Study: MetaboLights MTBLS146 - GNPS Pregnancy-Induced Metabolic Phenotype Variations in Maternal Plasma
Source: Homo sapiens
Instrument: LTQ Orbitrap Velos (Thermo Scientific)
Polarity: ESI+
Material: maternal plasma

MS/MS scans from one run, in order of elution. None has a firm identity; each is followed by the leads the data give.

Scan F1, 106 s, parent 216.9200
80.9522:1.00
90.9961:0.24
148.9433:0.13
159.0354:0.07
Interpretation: Reads as inorganic or metal-containing ion.

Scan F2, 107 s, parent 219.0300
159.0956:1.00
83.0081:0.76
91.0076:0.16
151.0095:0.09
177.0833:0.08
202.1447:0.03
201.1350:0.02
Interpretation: Reads as inorganic or metal-containing ion. This scan alone may not settle the call.

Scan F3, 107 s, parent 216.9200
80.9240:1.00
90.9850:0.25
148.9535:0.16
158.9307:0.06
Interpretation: Reads as inorganic or metal-containing ion.

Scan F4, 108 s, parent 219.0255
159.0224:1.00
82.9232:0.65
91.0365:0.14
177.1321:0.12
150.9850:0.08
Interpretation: Reads as inorganic or metal-containing ion. This scan alone may not settle the call.

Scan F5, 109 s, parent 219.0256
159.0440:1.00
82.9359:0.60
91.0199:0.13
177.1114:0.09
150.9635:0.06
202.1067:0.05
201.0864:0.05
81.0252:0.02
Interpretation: Reads as inorganic or metal-containing ion. This scan alone may not settle the call.

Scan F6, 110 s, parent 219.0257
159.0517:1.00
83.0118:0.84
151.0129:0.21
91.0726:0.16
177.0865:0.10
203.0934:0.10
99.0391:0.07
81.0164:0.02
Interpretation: Reads as inorganic or metal-containing ion. This scan alone may not settle the call.

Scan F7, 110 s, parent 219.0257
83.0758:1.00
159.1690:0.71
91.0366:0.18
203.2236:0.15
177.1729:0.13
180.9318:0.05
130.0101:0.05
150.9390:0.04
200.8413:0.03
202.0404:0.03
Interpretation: Reads as inorganic or metal-containing ion. This scan alone may not settle the call.

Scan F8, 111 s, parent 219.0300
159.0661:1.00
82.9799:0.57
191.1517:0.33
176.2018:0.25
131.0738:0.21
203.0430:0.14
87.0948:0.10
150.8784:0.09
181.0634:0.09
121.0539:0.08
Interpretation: Reads as inorganic or metal-containing ion. This scan alone may not settle the call.
